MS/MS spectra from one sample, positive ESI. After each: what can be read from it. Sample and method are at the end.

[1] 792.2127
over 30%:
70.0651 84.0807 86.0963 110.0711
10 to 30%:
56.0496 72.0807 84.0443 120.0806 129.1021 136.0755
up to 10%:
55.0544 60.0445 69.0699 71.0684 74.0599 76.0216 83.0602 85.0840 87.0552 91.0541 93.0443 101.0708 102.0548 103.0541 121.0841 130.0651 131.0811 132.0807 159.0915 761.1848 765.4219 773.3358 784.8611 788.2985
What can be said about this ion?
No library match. Formula: undetermined. Small ions: 159.0915 C10H11N2+, 136.0755 C8H10NO+, 130.0651 C9H8N+, 129.1021 C6H13N2O+, 120.0806 C8H10N+, 110.0711 C5H8N3+, 102.0548 C4H8NO2+, 93.0443 C5H5N2+, 91.0541 C7H7+, 86.0963 C5H12N+, 84.0807 C5H10N+, 84.0443 C4H6NO+, 83.0602 C4H7N2+, 72.0807 C4H10N+, 70.0651 C4H8N+, 60.0445 C2H6NO+, 56.0496 C3H6N+. It comes off at 4.9 min.

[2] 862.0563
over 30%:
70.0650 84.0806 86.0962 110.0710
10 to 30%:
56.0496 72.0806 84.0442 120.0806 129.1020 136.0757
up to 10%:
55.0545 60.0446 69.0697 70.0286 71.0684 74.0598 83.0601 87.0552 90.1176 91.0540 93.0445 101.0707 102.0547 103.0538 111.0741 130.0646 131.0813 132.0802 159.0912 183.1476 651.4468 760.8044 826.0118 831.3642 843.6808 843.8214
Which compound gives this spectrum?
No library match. Formula: undetermined. Small ions: 159.0912 C10H11N2+, 136.0757 C8H10NO+, 130.0646 C9H8N+, 129.1020 C6H13N2O+, 120.0806 C8H10N+, 110.0710 C5H8N3+, 102.0547 C4H8NO2+, 93.0445 C5H5N2+, 87.0552 C3H7N2O+, 86.0962 C5H12N+, 84.0806 C5H10N+, 84.0442 C4H6NO+, 83.0601 C4H7N2+, 72.0806 C4H10N+, 70.0650 C4H8N+, 60.0446 C2H6NO+, 56.0496 C3H6N+, 55.0545 C4H7+. It comes off at 4.9 min.

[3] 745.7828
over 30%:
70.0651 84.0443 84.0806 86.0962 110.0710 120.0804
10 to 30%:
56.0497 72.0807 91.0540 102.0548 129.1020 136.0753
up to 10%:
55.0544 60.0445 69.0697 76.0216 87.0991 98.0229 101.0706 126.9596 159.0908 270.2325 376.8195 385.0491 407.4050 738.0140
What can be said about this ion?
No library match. Formula: undetermined. Small ions: 136.0753 C8H10NO+, 129.1020 C6H13N2O+, 120.0804 C8H10N+, 110.0710 C5H8N3+, 102.0548 C4H8NO2+, 101.0706 C4H9N2O+, 91.0540 C7H7+, 86.0962 C5H12N+, 84.0806 C5H10N+, 84.0443 C4H6NO+, 72.0807 C4H10N+, 70.0651 C4H8N+, 69.0697 C5H9+, 60.0445 C2H6NO+, 56.0497 C3H6N+, 55.0544 C4H7+. It comes off at 4.9 min.

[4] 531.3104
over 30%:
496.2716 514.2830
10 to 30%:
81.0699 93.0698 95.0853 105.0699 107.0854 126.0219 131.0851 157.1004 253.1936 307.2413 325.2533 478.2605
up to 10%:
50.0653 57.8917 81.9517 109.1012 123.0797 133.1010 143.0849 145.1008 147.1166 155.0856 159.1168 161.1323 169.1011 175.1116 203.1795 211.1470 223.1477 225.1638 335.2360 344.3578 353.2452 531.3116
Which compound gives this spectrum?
Ion formula probably C26H47N2O7S+. It comes off at 4.9 min.
Peaks:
531.3116 C26H47N2O7S+ (precursor)
514.2830 C26H44NO7S+ loss of NH3
496.2716 C26H42NO6S+ loss of H2O + NH3
478.2605 C26H40NO5S+ loss of 2 H2O + NH3
353.2452 C16H37N2O4S+
225.1638 C17H21+
211.1470 C16H19+
203.1795 C15H23+
175.1116 C12H15O+
169.1011 C13H13+
161.1323 C12H17+
159.1168 C12H15+
157.1004 C12H13+
155.0856 C12H11+
147.1166 C11H15+
145.1008 C11H13+
143.0849 C11H11+
133.1010 C10H13+
131.0851 C10H11+
126.0219 C2H8NO3S+
123.0797 C8H11O+
109.1012 C8H13+
107.0854 C8H11+
105.0699 C8H9+
95.0853 C7H11+
93.0698 C7H9+
81.0699 C6H9+
Ranked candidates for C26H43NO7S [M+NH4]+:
CC(=CCC(=O)NCCS(=O)(=O)O)C1CCC2C3C(O)C(O)C4CC(O)CCC4(C)C3CCC12C (in silico) (11%)
CC(CC(O)C(=O)NCCS(=O)(=O)O)C1CCC2C3C(=O)CC4CC(O)CCC4(C)C3CCC12C (in silico) (4%)
other (85%)

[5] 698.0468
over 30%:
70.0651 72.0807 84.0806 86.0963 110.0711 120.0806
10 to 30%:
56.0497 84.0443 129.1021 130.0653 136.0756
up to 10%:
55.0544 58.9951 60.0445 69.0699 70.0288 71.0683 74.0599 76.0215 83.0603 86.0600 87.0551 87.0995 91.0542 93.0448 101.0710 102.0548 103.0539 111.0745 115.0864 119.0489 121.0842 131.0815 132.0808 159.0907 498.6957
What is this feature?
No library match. Formula: undetermined. Small ions: 136.0756 C8H10NO+, 130.0653 C9H8N+, 129.1021 C6H13N2O+, 120.0806 C8H10N+, 110.0711 C5H8N3+, 103.0539 C8H7+, 102.0548 C4H8NO2+, 93.0448 C5H5N2+, 91.0542 C7H7+, 87.0551 C3H7N2O+, 86.0963 C5H12N+, 84.0806 C5H10N+, 84.0443 C4H6NO+, 83.0603 C4H7N2+, 72.0807 C4H10N+, 70.0651 C4H8N+, 60.0445 C2H6NO+, 56.0497 C3H6N+, 55.0544 C4H7+. It comes off at 4.9 min.

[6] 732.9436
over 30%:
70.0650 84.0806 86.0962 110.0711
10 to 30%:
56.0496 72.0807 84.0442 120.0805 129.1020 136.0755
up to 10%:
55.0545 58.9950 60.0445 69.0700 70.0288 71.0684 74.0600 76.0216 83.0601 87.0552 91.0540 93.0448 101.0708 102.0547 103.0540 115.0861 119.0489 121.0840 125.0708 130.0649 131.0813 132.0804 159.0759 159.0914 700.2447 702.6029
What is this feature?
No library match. Formula: undetermined. Small ions: 159.0914 C10H11N2+, 136.0755 C8H10NO+, 130.0649 C9H8N+, 129.1020 C6H13N2O+, 120.0805 C8H10N+, 110.0711 C5H8N3+, 102.0547 C4H8NO2+, 91.0540 C7H7+, 87.0552 C3H7N2O+, 86.0962 C5H12N+, 84.0806 C5H10N+, 84.0442 C4H6NO+, 83.0601 C4H7N2+, 72.0807 C4H10N+, 70.0650 C4H8N+, 69.0700 C5H9+, 60.0445 C2H6NO+, 56.0496 C3H6N+, 55.0545 C4H7+. It comes off at 4.9 min.

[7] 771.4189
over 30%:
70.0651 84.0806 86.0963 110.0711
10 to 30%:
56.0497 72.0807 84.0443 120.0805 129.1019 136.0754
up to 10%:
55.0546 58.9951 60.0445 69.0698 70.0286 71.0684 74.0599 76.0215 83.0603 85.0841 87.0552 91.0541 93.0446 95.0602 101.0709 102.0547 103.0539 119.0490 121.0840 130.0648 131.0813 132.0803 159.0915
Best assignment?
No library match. Formula: undetermined. Small ions: 159.0915 C10H11N2+, 136.0754 C8H10NO+, 130.0648 C9H8N+, 129.1019 C6H13N2O+, 120.0805 C8H10N+, 110.0711 C5H8N3+, 102.0547 C4H8NO2+, 93.0446 C5H5N2+, 91.0541 C7H7+, 87.0552 C3H7N2O+, 86.0963 C5H12N+, 84.0806 C5H10N+, 84.0443 C4H6NO+, 83.0603 C4H7N2+, 72.0807 C4H10N+, 70.0651 C4H8N+, 60.0445 C2H6NO+, 56.0497 C3H6N+. It comes off at 4.9 min.

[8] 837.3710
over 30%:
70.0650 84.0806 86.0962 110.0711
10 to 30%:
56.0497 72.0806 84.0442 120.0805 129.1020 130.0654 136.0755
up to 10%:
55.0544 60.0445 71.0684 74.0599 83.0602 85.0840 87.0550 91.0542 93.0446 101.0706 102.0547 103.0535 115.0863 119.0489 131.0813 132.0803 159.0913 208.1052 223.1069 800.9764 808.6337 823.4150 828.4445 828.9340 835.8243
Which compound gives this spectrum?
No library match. Formula: undetermined. Small ions: 159.0913 C10H11N2+, 136.0755 C8H10NO+, 131.0813 C5H11N2O2+, 130.0654 C9H8N+, 129.1020 C6H13N2O+, 120.0805 C8H10N+, 110.0711 C5H8N3+, 102.0547 C4H8NO2+, 93.0446 C5H5N2+, 86.0962 C5H12N+, 84.0806 C5H10N+, 84.0442 C4H6NO+, 83.0602 C4H7N2+, 72.0806 C4H10N+, 70.0650 C4H8N+, 60.0445 C2H6NO+, 56.0497 C3H6N+, 55.0544 C4H7+. It comes off at 5.0 min.

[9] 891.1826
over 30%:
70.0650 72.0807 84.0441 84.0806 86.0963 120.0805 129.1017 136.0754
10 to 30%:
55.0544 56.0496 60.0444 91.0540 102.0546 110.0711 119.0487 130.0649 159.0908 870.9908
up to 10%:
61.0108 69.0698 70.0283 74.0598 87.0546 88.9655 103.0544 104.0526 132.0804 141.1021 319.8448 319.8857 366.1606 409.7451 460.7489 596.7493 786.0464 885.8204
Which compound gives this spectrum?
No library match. Formula: undetermined. Small ions: 141.1021 C7H13N2O+, 136.0754 C8H10NO+, 132.0804 C9H10N+, 130.0649 C9H8N+, 129.1017 C6H13N2O+, 120.0805 C8H10N+, 110.0711 C5H8N3+, 103.0544 C8H7+, 102.0546 C4H8NO2+, 91.0540 C7H7+, 87.0546 C3H7N2O+, 86.0963 C5H12N+, 84.0806 C5H10N+, 84.0441 C4H6NO+, 74.0598 C3H8NO+, 72.0807 C4H10N+, 70.0650 C4H8N+, 70.0283 C3H4NO+, 69.0698 C5H9+, 60.0444 C2H6NO+, 56.0496 C3H6N+, 55.0544 C4H7+. It comes off at 5.0 min.

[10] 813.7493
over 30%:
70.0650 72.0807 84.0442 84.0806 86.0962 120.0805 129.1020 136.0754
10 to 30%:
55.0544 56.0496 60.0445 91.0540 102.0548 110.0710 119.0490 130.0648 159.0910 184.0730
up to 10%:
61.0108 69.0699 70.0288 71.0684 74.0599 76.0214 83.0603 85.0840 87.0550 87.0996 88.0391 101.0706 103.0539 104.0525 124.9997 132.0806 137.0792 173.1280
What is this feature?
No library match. Formula: undetermined. Small ions: 159.0910 C10H11N2+, 136.0754 C8H10NO+, 132.0806 C9H10N+, 130.0648 C9H8N+, 129.1020 C6H13N2O+, 120.0805 C8H10N+, 110.0710 C5H8N3+, 103.0539 C8H7+, 102.0548 C4H8NO2+, 91.0540 C7H7+, 88.0391 C3H6NO2+, 87.0550 C3H7N2O+, 86.0962 C5H12N+, 84.0806 C5H10N+, 84.0442 C4H6NO+, 83.0603 C4H7N2+, 74.0599 C3H8NO+, 72.0807 C4H10N+, 70.0650 C4H8N+, 69.0699 C5H9+, 60.0445 C2H6NO+, 56.0496 C3H6N+, 55.0544 C4H7+. It comes off at 5.0 min.

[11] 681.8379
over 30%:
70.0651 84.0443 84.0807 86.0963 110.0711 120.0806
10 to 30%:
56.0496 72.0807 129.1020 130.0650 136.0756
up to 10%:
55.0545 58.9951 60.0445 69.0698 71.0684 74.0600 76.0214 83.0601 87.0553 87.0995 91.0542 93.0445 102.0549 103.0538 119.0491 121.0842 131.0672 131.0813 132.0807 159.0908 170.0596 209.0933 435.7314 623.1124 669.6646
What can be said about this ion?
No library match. Formula: undetermined. Small ions: 159.0908 C10H11N2+, 136.0756 C8H10NO+, 130.0650 C9H8N+, 129.1020 C6H13N2O+, 120.0806 C8H10N+, 110.0711 C5H8N3+, 102.0549 C4H8NO2+, 91.0542 C7H7+, 87.0553 C3H7N2O+, 86.0963 C5H12N+, 84.0807 C5H10N+, 84.0443 C4H6NO+, 83.0601 C4H7N2+, 74.0600 C3H8NO+, 72.0807 C4H10N+, 70.0651 C4H8N+, 60.0445 C2H6NO+, 56.0496 C3H6N+, 55.0545 C4H7+. It comes off at 4.9 min.

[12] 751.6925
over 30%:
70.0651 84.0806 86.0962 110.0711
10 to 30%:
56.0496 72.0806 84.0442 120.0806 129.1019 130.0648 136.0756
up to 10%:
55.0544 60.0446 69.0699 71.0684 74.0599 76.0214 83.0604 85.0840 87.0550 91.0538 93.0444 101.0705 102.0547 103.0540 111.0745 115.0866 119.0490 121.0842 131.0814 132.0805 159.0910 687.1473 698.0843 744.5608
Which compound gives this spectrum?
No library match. Formula candidates: C46H91N2O5+ (score 0.45, explains 90%). Small ions: 159.0910 C10H11N2+, 136.0756 C8H10NO+, 132.0805 C9H10N+, 130.0648 C9H8N+, 129.1019 C6H13N2O+, 120.0806 C8H10N+, 110.0711 C5H8N3+, 102.0547 C4H8NO2+, 93.0444 C5H5N2+, 91.0538 C7H7+, 86.0962 C5H12N+, 84.0806 C5H10N+, 84.0442 C4H6NO+, 83.0604 C4H7N2+, 72.0806 C4H10N+, 70.0651 C4H8N+, 60.0446 C2H6NO+, 56.0496 C3H6N+. It comes off at 5.0 min.

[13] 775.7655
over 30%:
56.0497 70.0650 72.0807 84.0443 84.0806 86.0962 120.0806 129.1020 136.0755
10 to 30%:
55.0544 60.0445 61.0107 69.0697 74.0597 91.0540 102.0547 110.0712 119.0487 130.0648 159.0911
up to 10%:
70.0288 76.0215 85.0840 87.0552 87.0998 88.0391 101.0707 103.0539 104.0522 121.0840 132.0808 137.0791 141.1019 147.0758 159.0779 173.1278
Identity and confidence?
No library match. Formula: undetermined. Small ions: 159.0911 C10H11N2+, 136.0755 C8H10NO+, 132.0808 C9H10N+, 130.0648 C9H8N+, 129.1020 C6H13N2O+, 120.0806 C8H10N+, 110.0712 C5H8N3+, 103.0539 C8H7+, 102.0547 C4H8NO2+, 101.0707 C4H9N2O+, 91.0540 C7H7+, 88.0391 C3H6NO2+, 87.0552 C3H7N2O+, 86.0962 C5H12N+, 84.0806 C5H10N+, 84.0443 C4H6NO+, 74.0597 C3H8NO+, 72.0807 C4H10N+, 70.0650 C4H8N+, 70.0288 C3H4NO+, 69.0697 C5H9+, 60.0445 C2H6NO+, 56.0497 C3H6N+, 55.0544 C4H7+. It comes off at 5.0 min.

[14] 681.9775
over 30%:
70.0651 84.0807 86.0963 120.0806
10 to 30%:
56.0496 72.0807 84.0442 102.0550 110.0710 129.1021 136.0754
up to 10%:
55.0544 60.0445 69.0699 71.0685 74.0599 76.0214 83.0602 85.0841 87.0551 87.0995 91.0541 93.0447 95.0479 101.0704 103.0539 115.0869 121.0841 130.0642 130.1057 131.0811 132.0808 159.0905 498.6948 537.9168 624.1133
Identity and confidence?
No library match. Formula: undetermined. Small ions: 136.0754 C8H10NO+, 129.1021 C6H13N2O+, 120.0806 C8H10N+, 110.0710 C5H8N3+, 103.0539 C8H7+, 102.0550 C4H8NO2+, 93.0447 C5H5N2+, 91.0541 C7H7+, 86.0963 C5H12N+, 84.0807 C5H10N+, 84.0442 C4H6NO+, 83.0602 C4H7N2+, 72.0807 C4H10N+, 70.0651 C4H8N+, 69.0699 C5H9+, 60.0445 C2H6NO+, 56.0496 C3H6N+, 55.0544 C4H7+. It comes off at 4.9 min.

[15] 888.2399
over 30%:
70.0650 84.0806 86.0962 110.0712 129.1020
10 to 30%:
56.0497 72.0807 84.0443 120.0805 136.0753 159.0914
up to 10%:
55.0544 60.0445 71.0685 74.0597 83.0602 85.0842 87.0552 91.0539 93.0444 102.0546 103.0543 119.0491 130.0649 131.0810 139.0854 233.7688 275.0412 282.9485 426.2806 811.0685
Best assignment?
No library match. Formula: undetermined. Small ions: 159.0914 C10H11N2+, 136.0753 C8H10NO+, 130.0649 C9H8N+, 129.1020 C6H13N2O+, 120.0805 C8H10N+, 110.0712 C5H8N3+, 91.0539 C7H7+, 87.0552 C3H7N2O+, 86.0962 C5H12N+, 84.0806 C5H10N+, 84.0443 C4H6NO+, 83.0602 C4H7N2+, 72.0807 C4H10N+, 70.0650 C4H8N+, 60.0445 C2H6NO+, 56.0497 C3H6N+, 55.0544 C4H7+. It comes off at 5.0 min.

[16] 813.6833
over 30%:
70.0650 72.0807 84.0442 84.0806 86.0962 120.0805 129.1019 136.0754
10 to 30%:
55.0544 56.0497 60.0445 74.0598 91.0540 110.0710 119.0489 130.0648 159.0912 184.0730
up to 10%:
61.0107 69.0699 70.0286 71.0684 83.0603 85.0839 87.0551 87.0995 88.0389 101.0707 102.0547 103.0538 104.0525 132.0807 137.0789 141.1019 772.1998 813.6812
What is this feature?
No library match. Formula: undetermined. Small ions: 159.0912 C10H11N2+, 136.0754 C8H10NO+, 132.0807 C9H10N+, 130.0648 C9H8N+, 129.1019 C6H13N2O+, 120.0805 C8H10N+, 110.0710 C5H8N3+, 103.0538 C8H7+, 102.0547 C4H8NO2+, 101.0707 C4H9N2O+, 91.0540 C7H7+, 87.0551 C3H7N2O+, 86.0962 C5H12N+, 84.0806 C5H10N+, 84.0442 C4H6NO+, 74.0598 C3H8NO+, 72.0807 C4H10N+, 70.0650 C4H8N+, 69.0699 C5H9+, 60.0445 C2H6NO+, 56.0497 C3H6N+, 55.0544 C4H7+. It comes off at 5.0 min.

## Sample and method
Source: Mus musculus
MS platform: Q Exactive
Project: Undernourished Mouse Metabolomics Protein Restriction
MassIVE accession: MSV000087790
